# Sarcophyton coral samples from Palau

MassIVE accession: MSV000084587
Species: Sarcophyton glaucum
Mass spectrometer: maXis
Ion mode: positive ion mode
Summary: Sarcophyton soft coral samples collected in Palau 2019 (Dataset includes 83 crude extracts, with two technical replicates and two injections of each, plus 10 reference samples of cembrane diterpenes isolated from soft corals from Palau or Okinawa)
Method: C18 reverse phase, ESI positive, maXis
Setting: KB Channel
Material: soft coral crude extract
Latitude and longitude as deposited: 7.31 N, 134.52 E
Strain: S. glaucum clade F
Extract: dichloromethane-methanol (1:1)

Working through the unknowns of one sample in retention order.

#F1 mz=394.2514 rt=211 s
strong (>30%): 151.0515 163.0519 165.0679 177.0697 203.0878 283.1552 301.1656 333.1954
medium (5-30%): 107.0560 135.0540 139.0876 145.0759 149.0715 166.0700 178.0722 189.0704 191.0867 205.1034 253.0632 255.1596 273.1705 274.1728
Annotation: By mass alone: 145.0759 C9H9N2+.

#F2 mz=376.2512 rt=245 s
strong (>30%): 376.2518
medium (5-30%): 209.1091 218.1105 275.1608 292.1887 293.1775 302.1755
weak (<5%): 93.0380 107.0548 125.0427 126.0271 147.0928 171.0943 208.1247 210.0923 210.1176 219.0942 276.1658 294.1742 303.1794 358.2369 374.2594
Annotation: Unknown.

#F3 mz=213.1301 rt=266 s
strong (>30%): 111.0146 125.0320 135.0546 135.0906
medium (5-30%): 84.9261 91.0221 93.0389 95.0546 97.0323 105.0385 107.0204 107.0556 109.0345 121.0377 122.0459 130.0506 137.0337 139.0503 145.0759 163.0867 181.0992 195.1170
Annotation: No confident match or formula.

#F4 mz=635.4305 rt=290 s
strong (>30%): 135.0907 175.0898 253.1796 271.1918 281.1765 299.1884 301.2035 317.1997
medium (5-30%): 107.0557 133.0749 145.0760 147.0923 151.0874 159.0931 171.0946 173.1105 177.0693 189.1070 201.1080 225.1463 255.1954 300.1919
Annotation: By mass alone: 147.0923 C9H11N2+, 145.0760 C9H9N2+.

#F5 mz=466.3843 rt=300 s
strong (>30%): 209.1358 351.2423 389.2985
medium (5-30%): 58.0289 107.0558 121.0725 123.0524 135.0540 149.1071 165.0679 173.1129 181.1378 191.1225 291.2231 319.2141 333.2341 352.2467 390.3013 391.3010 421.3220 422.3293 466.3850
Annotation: By mass alone: 149.1071 C9H13N2+, 58.0289 C2H4NO+.

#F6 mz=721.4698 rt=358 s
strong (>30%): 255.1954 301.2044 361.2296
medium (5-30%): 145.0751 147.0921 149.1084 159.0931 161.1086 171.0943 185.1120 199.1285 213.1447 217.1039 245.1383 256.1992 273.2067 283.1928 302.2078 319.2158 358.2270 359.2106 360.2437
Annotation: By mass alone: 147.0921 C9H11N2+.

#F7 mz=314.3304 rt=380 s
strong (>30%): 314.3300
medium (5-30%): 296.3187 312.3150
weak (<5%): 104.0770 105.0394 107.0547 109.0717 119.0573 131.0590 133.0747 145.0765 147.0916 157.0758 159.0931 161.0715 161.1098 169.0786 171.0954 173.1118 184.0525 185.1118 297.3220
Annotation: Neutral losses: H2O to 296.3187.

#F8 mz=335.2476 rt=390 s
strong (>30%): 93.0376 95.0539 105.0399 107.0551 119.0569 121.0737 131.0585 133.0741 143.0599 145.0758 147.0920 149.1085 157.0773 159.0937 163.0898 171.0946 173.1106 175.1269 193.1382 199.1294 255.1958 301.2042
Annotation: By mass alone: 147.0920 C9H11N2+, 145.0758 C9H9N2+, 143.0599 C9H7N2+.
